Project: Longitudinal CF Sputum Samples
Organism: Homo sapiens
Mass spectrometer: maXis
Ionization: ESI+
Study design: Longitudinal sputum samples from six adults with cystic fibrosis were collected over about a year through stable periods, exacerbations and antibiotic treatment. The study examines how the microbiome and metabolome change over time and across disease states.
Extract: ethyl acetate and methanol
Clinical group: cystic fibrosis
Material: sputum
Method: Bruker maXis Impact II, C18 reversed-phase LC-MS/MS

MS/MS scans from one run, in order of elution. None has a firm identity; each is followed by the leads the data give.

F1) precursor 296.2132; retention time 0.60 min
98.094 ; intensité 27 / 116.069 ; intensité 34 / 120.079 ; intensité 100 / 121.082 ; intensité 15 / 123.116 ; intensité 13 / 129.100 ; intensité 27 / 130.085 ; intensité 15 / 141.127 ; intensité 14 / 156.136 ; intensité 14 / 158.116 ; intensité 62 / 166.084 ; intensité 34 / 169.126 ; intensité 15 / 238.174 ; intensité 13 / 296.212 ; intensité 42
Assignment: By mass alone: 123.116 C9H15+, 120.079 C8H10N+.

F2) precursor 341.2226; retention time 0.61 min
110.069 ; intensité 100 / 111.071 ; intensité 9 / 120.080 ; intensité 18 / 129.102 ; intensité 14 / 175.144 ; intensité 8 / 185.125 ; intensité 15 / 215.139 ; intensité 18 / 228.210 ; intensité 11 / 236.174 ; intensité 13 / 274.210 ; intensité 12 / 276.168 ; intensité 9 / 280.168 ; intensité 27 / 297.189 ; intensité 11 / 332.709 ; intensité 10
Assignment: By mass alone: 129.102 C6H13N2O+, 120.080 C8H10N+.

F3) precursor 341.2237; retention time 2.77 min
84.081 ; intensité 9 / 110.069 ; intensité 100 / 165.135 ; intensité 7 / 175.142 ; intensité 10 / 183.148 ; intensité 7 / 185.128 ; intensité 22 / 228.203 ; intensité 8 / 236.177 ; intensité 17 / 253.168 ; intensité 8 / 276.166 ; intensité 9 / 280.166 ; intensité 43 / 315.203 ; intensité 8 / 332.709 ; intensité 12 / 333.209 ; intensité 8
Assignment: By mass alone: 84.081 C5H10N+.
